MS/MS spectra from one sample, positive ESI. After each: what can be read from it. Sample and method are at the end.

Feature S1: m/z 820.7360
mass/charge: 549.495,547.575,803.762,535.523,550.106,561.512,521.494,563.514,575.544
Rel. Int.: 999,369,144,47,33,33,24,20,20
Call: The ion is C51H98NO6+. A better scan would help confirm this. Retention 1641 s.

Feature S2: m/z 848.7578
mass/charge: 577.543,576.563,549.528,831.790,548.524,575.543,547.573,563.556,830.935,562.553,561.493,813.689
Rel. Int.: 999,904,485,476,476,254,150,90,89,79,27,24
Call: Tentative composition C53H100NO6+. What was isolated is the M+2 isotope of that ion. Retention 1642 s.

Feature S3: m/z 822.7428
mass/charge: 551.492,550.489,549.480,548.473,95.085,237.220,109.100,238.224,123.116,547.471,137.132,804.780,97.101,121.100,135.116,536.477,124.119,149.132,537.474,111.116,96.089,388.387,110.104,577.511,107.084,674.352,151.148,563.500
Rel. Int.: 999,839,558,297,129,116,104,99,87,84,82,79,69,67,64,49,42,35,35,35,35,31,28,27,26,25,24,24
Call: Tentative composition C51H98NO6+. What was isolated is the M+2 isotope of that ion. Retention 1642 s.

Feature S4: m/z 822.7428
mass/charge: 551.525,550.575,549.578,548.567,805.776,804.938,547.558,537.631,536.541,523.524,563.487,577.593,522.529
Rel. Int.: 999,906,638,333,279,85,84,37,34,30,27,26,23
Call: Tentative composition C51H98NO6+. What was isolated is the M+2 isotope of that ion. Retention 1642 s.

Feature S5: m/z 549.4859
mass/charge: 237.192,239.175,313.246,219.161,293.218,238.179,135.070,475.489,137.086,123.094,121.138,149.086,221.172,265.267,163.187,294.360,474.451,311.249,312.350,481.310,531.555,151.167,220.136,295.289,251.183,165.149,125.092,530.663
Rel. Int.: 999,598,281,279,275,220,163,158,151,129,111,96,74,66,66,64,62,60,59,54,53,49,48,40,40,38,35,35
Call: The ion is C35H65O4+. A better scan would help confirm this. Retention 1644 s.

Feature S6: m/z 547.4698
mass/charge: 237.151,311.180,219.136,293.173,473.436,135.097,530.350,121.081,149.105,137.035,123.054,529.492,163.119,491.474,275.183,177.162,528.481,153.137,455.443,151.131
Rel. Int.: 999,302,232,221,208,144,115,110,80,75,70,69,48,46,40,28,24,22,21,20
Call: The ion is C35H63O4+. A better scan would help confirm this. Retention 1645 s.

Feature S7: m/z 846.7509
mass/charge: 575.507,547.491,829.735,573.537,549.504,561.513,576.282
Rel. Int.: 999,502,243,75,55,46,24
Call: Tentative composition C53H100NO6+. Confidence 0.79. Retention 1647 s.
Assigned peaks: 547.491: C32H67O6+

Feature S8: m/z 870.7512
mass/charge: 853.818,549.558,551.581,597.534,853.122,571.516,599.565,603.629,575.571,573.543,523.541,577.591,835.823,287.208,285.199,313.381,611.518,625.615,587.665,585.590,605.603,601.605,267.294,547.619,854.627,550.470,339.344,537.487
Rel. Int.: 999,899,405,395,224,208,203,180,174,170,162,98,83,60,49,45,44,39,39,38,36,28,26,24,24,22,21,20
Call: Tentative composition C55H100NO6+. Retention 1647 s.

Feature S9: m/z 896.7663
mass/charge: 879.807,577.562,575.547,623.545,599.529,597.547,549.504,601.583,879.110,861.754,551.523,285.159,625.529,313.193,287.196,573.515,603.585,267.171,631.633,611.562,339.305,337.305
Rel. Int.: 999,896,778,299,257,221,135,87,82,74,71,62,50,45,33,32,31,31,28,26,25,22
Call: Tentative composition C57H102NO6+. Retention 1649 s.

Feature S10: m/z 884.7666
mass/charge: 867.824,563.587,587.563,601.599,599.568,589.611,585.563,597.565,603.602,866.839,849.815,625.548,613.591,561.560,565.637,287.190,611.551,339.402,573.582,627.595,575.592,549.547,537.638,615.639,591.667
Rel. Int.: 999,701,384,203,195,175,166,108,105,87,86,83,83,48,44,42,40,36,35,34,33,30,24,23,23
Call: Tentative composition C56H102NO6+. Retention 1649 s.

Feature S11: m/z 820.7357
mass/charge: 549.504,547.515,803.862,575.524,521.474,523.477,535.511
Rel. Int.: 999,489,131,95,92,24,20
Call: Tentative composition C51H98NO6+. A better scan would help confirm this. Retention 1651 s.

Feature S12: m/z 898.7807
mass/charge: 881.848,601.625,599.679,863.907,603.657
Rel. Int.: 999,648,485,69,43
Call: The ion is C57H104NO6+. A better scan would help confirm this. Retention 1651 s.

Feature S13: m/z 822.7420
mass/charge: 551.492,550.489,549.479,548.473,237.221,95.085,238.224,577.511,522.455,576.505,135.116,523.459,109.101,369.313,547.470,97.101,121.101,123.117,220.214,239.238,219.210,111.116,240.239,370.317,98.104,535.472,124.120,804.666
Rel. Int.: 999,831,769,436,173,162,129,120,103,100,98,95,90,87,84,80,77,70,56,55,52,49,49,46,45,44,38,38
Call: Tentative composition C51H98NO6+. What was isolated is the M+2 isotope of that ion. Retention 1651 s.

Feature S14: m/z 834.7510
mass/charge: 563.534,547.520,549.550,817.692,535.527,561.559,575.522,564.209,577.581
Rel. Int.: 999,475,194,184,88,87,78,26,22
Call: Tentative composition C52H100NO6+. Some main peaks are unassigned, so the spectrum may be mixed. Retention 1653 s.

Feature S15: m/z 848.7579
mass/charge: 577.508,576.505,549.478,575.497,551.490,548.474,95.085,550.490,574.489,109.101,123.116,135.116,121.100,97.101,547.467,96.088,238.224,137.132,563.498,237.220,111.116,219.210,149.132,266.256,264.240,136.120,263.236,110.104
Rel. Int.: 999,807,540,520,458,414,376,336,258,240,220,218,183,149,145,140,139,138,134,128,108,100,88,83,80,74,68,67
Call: Tentative composition C53H100NO6+. What was isolated is the M+2 isotope of that ion. Retention 1653 s.

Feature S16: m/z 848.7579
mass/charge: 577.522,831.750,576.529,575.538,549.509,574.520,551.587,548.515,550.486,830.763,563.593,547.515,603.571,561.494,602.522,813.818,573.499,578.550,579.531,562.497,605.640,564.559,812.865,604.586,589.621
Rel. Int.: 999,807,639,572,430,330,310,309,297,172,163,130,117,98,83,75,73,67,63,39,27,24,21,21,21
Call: Tentative composition C53H100NO6+. What was isolated is the M+2 isotope of that ion. Retention 1653 s.

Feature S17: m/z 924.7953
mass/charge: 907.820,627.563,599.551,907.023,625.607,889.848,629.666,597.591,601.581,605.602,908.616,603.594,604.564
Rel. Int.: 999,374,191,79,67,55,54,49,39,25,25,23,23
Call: The ion is C59H106NO6+. A better scan would help confirm this. Some main peaks are unassigned, so the spectrum may be mixed. Retention 1655 s.

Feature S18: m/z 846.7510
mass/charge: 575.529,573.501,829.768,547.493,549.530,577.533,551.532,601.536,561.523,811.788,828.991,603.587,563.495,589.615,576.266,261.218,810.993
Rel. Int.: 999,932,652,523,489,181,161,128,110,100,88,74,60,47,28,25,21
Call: Tentative composition C53H100NO6+. Retention 1656 s.

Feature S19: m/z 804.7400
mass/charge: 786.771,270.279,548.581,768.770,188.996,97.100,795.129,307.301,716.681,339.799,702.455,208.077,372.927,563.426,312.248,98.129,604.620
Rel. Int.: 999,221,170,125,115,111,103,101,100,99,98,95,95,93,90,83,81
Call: Tentative composition C51H98NO5+. Another ion of the same compound would help confirm this. Retention 1658 s.

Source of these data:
Source given for the study: soil microbial community
Acquired on: LTQ Orbitrap Velos Pro
Treatment: dry soil, no rewetting
Method: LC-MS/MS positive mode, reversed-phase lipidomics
Material: arid grassland soil
Time: 0 min after wet-up
Title: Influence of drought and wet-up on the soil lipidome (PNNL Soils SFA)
